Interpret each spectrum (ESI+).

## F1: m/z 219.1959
55.0548 ... 33% C4H7+
57.0704 ... 50% C4H9+
82.9452 ... 12%
83.0858 ... 13% C6H11+
89.0599 ... 100%
90.0633 ... 4%
90.9768 ... 52%
101.0964 ... 23% C6H13O+
107.0705 ... 19% C4H11O3+
145.1228 ... 7% C8H17O2+ (C4H10O lost)
Assignment: Tentatively 1-[2-(2-butoxyethoxy)ethoxy]butane, CCCCOCCOCCOCCCC (C12H26O3, [M+H]+). Class: Organooxygen compounds. RT 5.0 min.
Ranked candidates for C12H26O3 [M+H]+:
  1-[2-(2-butoxyethoxy)ethoxy]butane, CCCCOCCOCCOCCCC, p=50%
  not listed, p=50%

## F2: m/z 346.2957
57.0704 ... 20% C4H9+
58.0658 ... 14%
67.0547 ... 18% C5H7+
69.0703 ... 43% C5H9+
80.9481 ... 100%
81.0701 ... 27% C6H9+
83.0857 ... 35% C6H11+
85.0649 ... 19% C5H9O+
90.9768 ... 56%
91.8918 ... 15%
95.0856 ... 40% C7H11+
97.0650 ... 21% C6H9O+
99.0441 ... 16% C5H7O2+
101.0601 ... 26% C5H9O2+
109.1016 ... 79% C8H13+
123.1173 ... 27% C9H15+
165.1642 ... 20% C12H21+
220.9354 ... 15%
278.8943 ... 17%
283.2635 ... 18% C18H35O2+ (CH5NO2 lost)
284.2952 ... 37% C18H38NO+ (CH2O3 lost)
305.2210 ... 44%
Assignment: Ion formula C19H40NO4+; adduct and structure open. This scan alone may not settle the call. RT 5.0 min.

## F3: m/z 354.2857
57.0705 ... 7% C4H9+
59.0497 ... 18% C3H7O+
69.0703 ... 6% C5H9+
71.0859 ... 6% C5H11+
74.0968 ... 14%
80.9481 ... 7%
81.0701 ... 7% C6H9+
82.9452 ... 11%
87.0442 ... 10% C4H7O2+
90.9768 ... 17%
95.0859 ... 13% C7H11+
97.0650 ... 6% C6H9O+
103.0756 ... 100% C5H11O2+
104.0789 ... 6%
107.0858 ... 6% C8H11+
109.1014 ... 9% C8H13+
121.1013 ... 12% C9H13+
135.1169 ... 6% C10H15+
147.1174 ... 10% C11H15+
213.1422 ... 13%
293.2118 ... 8%
308.9000 ... 8%
Assignment: Tentatively CCCCOCCOCCOCOCCOCCOCCCC (C17H36O6, [M+NH4]+). This scan alone may not settle the call. RT 5.0 min.
Ranked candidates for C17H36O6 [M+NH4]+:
  CCCCOCCOCCOCOCCOCCOCCCC, p=56%
  not listed, p=44%

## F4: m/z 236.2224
55.0548 ... 23% C4H7+
57.0704 ... 34% C4H9+
83.0858 ... 11% C6H11+
89.0599 ... 100%
90.0631 ... 4%
101.0963 ... 32% C6H13O+
107.0705 ... 21% C4H11O3+
145.1227 ... 26%
163.1330 ... 17% C8H19O3+ (C4H11N lost)
219.1958 ... 24% C12H27O3+ (NH3 lost)
Assignment: Likely 1-[2-(2-butoxyethoxy)ethoxy]butane, CCCCOCCOCCOCCCC (C12H26O3, [M+NH4]+). Class: Organooxygen compounds. RT 5.0 min.
Ranked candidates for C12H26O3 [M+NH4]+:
  1-[2-(2-butoxyethoxy)ethoxy]butane, CCCCOCCOCCOCCCC, p=75%
  not listed, p=25%

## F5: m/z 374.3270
67.0547 ... 5% C5H7+
69.0702 ... 7% C5H9+
74.0968 ... 14% C4H12N+
81.0702 ... 9% C6H9+
83.0858 ... 7% C6H11+
90.9768 ... 22%
91.8910 ... 6%
95.0856 ... 11% C7H11+
97.0650 ... 8% C6H9O+
97.1013 ... 4% C7H13+
99.0442 ... 12% C5H7O2+
109.1015 ... 9% C8H13+
111.0806 ... 5% C7H11O+
113.0600 ... 10% C6H9O2+
121.1014 ... 5% C9H13+
123.0808 ... 7% C8H11O+
123.1171 ... 5% C9H15+
125.0965 ... 5% C8H13O+
255.2322 ... 100% C16H31O2+
256.2354 ... 20%
333.2518 ... 4%
374.3265 ... 15% precursor
Assignment: Tentative composition C21H44NO4+. RT 5.0 min.

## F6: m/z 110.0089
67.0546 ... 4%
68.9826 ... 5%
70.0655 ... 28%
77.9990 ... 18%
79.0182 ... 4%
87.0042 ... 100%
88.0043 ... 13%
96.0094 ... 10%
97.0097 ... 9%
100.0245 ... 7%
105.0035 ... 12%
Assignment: Likely magnesium adduct ion: MgC3H4NO2+. RT 5.0 min.

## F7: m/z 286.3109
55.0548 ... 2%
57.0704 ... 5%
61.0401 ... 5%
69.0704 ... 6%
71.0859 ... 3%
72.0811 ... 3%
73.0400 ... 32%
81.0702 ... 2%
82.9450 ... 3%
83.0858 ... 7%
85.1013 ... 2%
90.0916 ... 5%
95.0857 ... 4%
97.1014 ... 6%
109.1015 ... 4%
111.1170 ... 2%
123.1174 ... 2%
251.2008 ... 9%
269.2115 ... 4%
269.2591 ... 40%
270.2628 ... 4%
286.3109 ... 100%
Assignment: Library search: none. No confident formula. Low-mass fragments fit 90.0916 C4H12NO+, 85.1013 C6H13+, 83.0858 C6H11+, 81.0702 C6H9+, 73.0400 C2H5N2O+, 72.0811 C4H10N+, 71.0859 C5H11+, 69.0704 C5H9+, 57.0704 C4H9+, 55.0548 C4H7+. RT 5.0 min.

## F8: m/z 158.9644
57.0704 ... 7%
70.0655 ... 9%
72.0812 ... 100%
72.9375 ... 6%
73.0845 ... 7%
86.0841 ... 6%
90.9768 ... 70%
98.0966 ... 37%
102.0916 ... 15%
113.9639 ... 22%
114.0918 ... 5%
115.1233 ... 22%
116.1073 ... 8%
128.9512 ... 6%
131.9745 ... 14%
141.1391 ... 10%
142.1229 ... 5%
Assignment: Reads as inorganic or metal-containing ion. This scan alone may not settle the call. RT 5.0 min.

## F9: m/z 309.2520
57.0704 ... 5% C4H9+
62.9822 ... 2%
67.0546 ... 3% C5H7+
69.0703 ... 4% C5H9+
81.0701 ... 5% C6H9+
83.0858 ... 4% C6H11+
90.9768 ... 4%
95.0856 ... 7% C7H11+
97.1014 ... 4% C7H13+
107.0857 ... 3% C8H11+
109.1013 ... 5% C8H13+
111.0808 ... 3% C7H11O+
119.0858 ... 3% C9H11+
121.1014 ... 7% C9H13+
123.0808 ... 7% C8H11O+
123.1172 ... 4% C9H15+
149.0235 ... 7%
196.2066 ... 12% C13H26N+
239.2121 ... 5% C14H27N2O+ (C2H7NaO lost)
251.1646 ... 4%
293.2595 ... 3%
309.2519 ... 100% precursor
Assignment: C16H34N2NaO2+; most likely C16H34N2O2 as [M+Na]+. No structure assigned. Another ion of the same compound would help confirm this. RT 5.0 min.

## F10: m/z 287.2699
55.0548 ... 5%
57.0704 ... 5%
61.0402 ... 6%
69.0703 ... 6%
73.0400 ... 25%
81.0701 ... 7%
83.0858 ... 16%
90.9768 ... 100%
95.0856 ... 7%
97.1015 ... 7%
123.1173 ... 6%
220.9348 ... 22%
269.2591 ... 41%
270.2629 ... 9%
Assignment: Tentative composition C16H35N2O2+. This scan alone may not settle the call. Much of the strong signal is not assigned to this ion. RT 5.0 min.

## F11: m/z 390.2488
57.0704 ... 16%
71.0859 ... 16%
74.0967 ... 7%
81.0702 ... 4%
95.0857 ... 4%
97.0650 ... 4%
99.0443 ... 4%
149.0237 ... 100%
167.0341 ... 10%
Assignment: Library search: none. No confident formula. Low-mass fragments fit 74.0967 C4H12N+, 71.0859 C5H11+, 57.0704 C4H9+. RT 5.0 min.

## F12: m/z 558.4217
55.0465 ... 4%
57.0704 ... 14% C4H9+
71.0859 ... 28% C5H11+
85.1014 ... 19% C6H13+
89.0599 ... 100% C4H9O2+
90.9769 ... 12%
106.0806 ... 5%
117.0913 ... 10% C6H13O2+
123.0809 ... 11% C8H11O+
133.0864 ... 51% C6H13O3+
153.0547 ... 6% C8H9O3+
244.9735 ... 5%
311.1126 ... 6%
352.2592 ... 6%
532.4188 ... 6%
Assignment: Tentatively CCCCCCCCCOCCOCCOCCOCCOCCOCCOCCOCCOCCO (C27H56O10, [M+NH4]+). Class: Organooxygen compounds. RT 5.1 min.
Ranked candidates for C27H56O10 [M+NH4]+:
  CCCCCCCCCOCCOCCOCCOCCOCCOCCOCCOCCOCCO, p=52%
  not listed, p=48%

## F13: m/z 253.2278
57.0704 ... 2% C4H9+
69.0702 ... 3% C5H9+
70.0655 ... 2% C4H8N+
73.0400 ... 10% C2H5N2O+
81.0701 ... 6% C6H9+
83.0858 ... 3% C6H11+
95.0857 ... 9% C7H11+
109.1014 ... 13% C8H13+
113.0712 ... 2% C5H9N2O+
123.1171 ... 8% C9H15+
126.1281 ... 2% C8H16N+
127.0869 ... 3% C6H11N2O+
137.1329 ... 5% C10H17+
140.1075 ... 2% C8H14NO+
140.1438 ... 3% C9H18N+
155.1181 ... 3% C8H15N2O+ (C7H14 lost)
169.1338 ... 13% C9H17N2O+ (C6H12 lost)
183.1497 ... 2% C10H19N2O+ (C5H10 lost)
193.1957 ... 9% C14H25+ (CH4N2O lost)
210.2220 ... 10% C14H28N+ (HNCO lost)
211.2254 ... 2%
253.2278 ... 100% precursor
Assignment: Tentative composition C15H29N2O+. RT 5.1 min.

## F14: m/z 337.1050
57.0704 ... 15% C4H9+
71.0859 ... 32% C5H11+
85.1014 ... 20% C6H13+
89.0599 ... 100%
107.0704 ... 6% C4H11O3+
133.0863 ... 37%
151.0967 ... 4%
177.1125 ... 9%
195.1233 ... 30%
215.2008 ... 4%
321.2639 ... 36%
337.1051 ... 6% precursor
Assignment: Tentative composition C18H18NaO5+. Another ion of the same compound would help confirm this. RT 5.1 min.

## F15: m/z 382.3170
57.0704 ... 15% C4H9+
71.0859 ... 34% C5H11+
85.1014 ... 21% C6H13+
89.0599 ... 100% C4H9O2+
90.0633 ... 4%
133.0863 ... 52% C6H13O3+
177.1126 ... 8% C8H17O4+
215.2006 ... 5%
239.1492 ... 15% C10H23O6+
365.2902 ... 24% C19H41O6+ (NH3 lost)
366.2942 ... 6%
Assignment: Tentatively 3,6,9,12,15-Pentaoxatetracosan-1-ol, CCCCCCCCCOCCOCCOCCOCCOCCO or a related isomer (C19H40O6, [M+NH4]+). Class: Organooxygen compounds. RT 5.1 min.
Ranked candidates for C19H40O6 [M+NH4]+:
  3,6,9,12,15-Pentaoxatetracosan-1-ol, CCCCCCCCCOCCOCCOCCOCCOCCO, p=37%
  CCC(C)CCCCCOCCOCCOCCOCCOCCO, p=7%
  CCCCCCC(C)COCCOCCOCCOCCOCCO, p=7%
  CCCC(C)CCCCOCCOCCOCCOCCOCCO, p=5%
  CCCCCC(C)CCOCCOCCOCCOCCOCCO, p=5%
  not listed, p=39%

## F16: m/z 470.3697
57.0704 ... 15% C4H9+
69.0703 ... 6% C5H9+
71.0859 ... 30% C5H11+
73.0652 ... 5% C4H9O+
83.0858 ... 6% C6H11+
85.1013 ... 18% C6H13+
89.0599 ... 100% C4H9O2+
90.9768 ... 6%
133.0863 ... 44% C6H13O3+
134.0899 ... 6%
177.1127 ... 9% C8H17O4+
259.2278 ... 6%
327.2023 ... 7% C14H31O8+
453.3423 ... 4% C23H49O8+ (NH3 lost)
Assignment: Tentatively CCCCCCCCCOCCOCCOCCOCCOCCOCCOCCO or a related isomer (C23H48O8, [M+NH4]+). Class: Organooxygen compounds. RT 5.1 min.
Ranked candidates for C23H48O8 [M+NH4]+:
  CCCCCCCCCOCCOCCOCCOCCOCCOCCOCCO, p=41%
  CCC(C)CCCCCOCCOCCOCCOCCOCCOCCOCCO (in silico), p=3%
  CC(C)CCCCCCOCCOCCOCCOCCOCCOCCOCCO (in silico), p=3%
  not listed, p=53%

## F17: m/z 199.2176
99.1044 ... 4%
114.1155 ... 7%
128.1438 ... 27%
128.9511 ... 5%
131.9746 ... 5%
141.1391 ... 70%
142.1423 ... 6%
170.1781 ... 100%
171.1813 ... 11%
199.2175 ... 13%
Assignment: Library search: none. Ranked ion formulas (unconfirmed): C12H27N2+ 0.51. If right, neutral C12H26N2, [M+H]+. Under C12H27N2+: assigned ions: 141.1391 C8H17N2+, 128.1438 C8H18N+. RT 5.1 min.

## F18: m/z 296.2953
55.0548 ... 21% C4H7+
57.0704 ... 31% C4H9+
60.0449 ... 24% C2H6NO+
61.0402 ... 16%
69.0703 ... 64% C5H9+
71.0859 ... 28% C5H11+
73.0400 ... 100%
81.0701 ... 12% C6H9+
83.0858 ... 62% C6H11+
85.1014 ... 17% C6H13+
95.0857 ... 18% C7H11+
97.1014 ... 54% C7H13+
109.1015 ... 10% C8H13+
111.1171 ... 31% C8H15+
121.1014 ... 9% C9H13+
123.1172 ... 9% C9H15+
125.1330 ... 10% C9H17+
232.9294 ... 9%
253.2280 ... 9%
254.2848 ... 40% C17H36N+ (C2H2O lost)
279.2452 ... 12%
296.2953 ... 67% precursor
Assignment: Ion formula C19H38NO+; adduct and structure open. RT 5.1 min.

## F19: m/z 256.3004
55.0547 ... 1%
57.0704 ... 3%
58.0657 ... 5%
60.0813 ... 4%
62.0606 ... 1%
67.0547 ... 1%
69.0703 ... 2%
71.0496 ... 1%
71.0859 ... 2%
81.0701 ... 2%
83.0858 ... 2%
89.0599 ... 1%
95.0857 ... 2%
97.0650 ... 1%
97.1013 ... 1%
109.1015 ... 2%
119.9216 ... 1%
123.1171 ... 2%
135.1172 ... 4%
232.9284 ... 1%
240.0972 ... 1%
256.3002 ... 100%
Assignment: Ion formula C17H38N+; adduct and structure open. RT 5.1 min.

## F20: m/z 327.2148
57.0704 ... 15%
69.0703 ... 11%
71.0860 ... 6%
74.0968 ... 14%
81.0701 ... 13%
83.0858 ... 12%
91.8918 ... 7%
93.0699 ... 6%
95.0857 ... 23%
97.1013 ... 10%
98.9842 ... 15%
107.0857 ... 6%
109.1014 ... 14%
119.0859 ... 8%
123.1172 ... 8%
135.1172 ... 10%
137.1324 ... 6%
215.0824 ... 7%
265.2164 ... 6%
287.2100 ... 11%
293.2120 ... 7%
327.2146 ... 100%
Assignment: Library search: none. No confident formula. Low-mass fragments fit 137.1324 C10H17+, 135.1172 C10H15+, 123.1172 C9H15+, 119.0859 C9H11+, 109.1014 C8H13+, 107.0857 C8H11+, 97.1013 C7H13+, 95.0857 C7H11+, 93.0699 C7H9+, 83.0858 C6H11+, 81.0701 C6H9+, 74.0968 C4H12N+, 71.0860 C5H11+, 69.0703 C5H9+, 57.0704 C4H9+. RT 5.1 min.

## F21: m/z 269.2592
55.0547 ... 5% C4H7+
57.0704 ... 8% C4H9+
61.0401 ... 10%
69.0703 ... 17% C5H9+
71.0859 ... 5% C5H11+
73.0400 ... 78% C2H5N2O+
81.0701 ... 11% C6H9+
83.0858 ... 17% C6H11+
95.0857 ... 15% C7H11+
97.0650 ... 5% C6H9O+
97.1014 ... 12% C7H13+
107.0857 ... 6% C8H11+
109.1016 ... 12% C8H13+
121.1015 ... 15% C9H13+
123.1172 ... 13% C9H15+
137.0966 ... 7% C9H13O+
215.1799 ... 7%
225.0738 ... 8%
226.2534 ... 11% C15H32N+ (HNCO lost)
251.2008 ... 23%
254.1127 ... 39%
269.2590 ... 100% precursor
Assignment: C16H33N2O+; most likely C16H32N2O as [M+H]+. No structure assigned. This scan alone may not settle the call. RT 5.1 min.

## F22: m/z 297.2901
55.0548 ... 10% C4H7+
57.0704 ... 20% C4H9+
60.0449 ... 14% C2H6NO+
61.0401 ... 17%
69.0703 ... 41% C5H9+
71.0859 ... 13% C5H11+
73.0400 ... 100% C2H5N2O+
81.0702 ... 12% C6H9+
83.0858 ... 36% C6H11+
85.1015 ... 9% C6H13+
95.0857 ... 10% C7H11+
97.1014 ... 30% C7H13+
109.1015 ... 8% C8H13+
111.1172 ... 20% C8H15+
121.1012 ... 6% C9H13+
123.1171 ... 8% C9H15+
125.1326 ... 5% C9H17+
197.1653 ... 8% C11H21N2O+
253.2274 ... 5% C15H29N2O+ (C3H8 lost)
254.2847 ... 15% C17H36N+ (HNCO lost)
279.2428 ... 5%
297.2899 ... 76% precursor
Assignment: Tentatively [(Z)-heptadec-8-enyl]urea, CCCCCCCCC=CCCCCCCCNC(N)=O or a related isomer (C18H36N2O, [M+H]+). RT 5.1 min.
Ranked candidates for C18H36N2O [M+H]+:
  [(Z)-heptadec-8-enyl]urea, CCCCCCCCC=CCCCCCCCNC(N)=O, p=55%
  not listed, p=45%

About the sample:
Mass spectrometer: Q Exactive
Study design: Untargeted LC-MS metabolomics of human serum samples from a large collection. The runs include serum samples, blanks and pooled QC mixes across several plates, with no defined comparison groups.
Run type: blank
Study: U19 T1000 Serum Untargeted Metabolomics
